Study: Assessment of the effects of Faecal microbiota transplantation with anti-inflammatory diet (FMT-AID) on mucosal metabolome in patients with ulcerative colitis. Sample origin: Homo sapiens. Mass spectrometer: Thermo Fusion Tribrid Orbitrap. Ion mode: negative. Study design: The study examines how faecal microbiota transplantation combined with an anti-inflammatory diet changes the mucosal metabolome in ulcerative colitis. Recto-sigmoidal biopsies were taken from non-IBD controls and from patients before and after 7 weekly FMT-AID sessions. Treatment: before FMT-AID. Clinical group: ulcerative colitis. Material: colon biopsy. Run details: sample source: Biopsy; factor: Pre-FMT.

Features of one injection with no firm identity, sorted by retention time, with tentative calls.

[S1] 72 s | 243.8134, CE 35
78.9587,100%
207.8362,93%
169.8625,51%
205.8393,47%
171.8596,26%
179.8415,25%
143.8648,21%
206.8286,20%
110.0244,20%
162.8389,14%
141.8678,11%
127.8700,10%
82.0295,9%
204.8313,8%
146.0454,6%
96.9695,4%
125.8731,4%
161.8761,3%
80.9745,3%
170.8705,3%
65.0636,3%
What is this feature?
Likely inorganic or metal-containing ion. (p = 0.80)

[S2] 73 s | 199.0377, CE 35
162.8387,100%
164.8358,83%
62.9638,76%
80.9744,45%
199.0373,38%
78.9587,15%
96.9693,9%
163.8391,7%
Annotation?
Likely formula C5H13O6P ([M-H]-, ion C5H12O6P-). Much of the strong signal is not assigned to this ion.

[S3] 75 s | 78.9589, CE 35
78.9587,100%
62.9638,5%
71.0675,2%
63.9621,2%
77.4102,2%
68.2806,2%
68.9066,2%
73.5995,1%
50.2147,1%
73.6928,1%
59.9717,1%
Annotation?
Ion formula O3P-; adduct and structure open. Possibly formed in the source.

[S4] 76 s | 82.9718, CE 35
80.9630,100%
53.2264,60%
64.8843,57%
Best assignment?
Likely inorganic or metal-containing ion. A better scan would help confirm this. (p = 0.78)

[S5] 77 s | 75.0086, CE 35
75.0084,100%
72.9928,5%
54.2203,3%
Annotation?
Ion formula C2H3O3-; adduct and structure open. A better scan would help confirm this.

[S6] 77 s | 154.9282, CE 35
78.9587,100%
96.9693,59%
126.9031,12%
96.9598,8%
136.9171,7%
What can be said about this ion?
Likely inorganic or metal-containing ion. (p = 0.80)

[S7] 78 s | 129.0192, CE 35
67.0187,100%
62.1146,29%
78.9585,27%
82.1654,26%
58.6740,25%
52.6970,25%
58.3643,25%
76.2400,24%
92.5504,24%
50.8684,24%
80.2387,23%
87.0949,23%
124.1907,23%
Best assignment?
Ion formula C5H5O4-; adduct and structure open. Much of the strong signal is not assigned to this ion.

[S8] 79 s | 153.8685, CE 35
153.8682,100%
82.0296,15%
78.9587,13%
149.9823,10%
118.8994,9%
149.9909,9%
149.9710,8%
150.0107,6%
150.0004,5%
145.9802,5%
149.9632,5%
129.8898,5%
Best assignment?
Likely inorganic or metal-containing ion. A better scan would help confirm this. (p = 0.78)
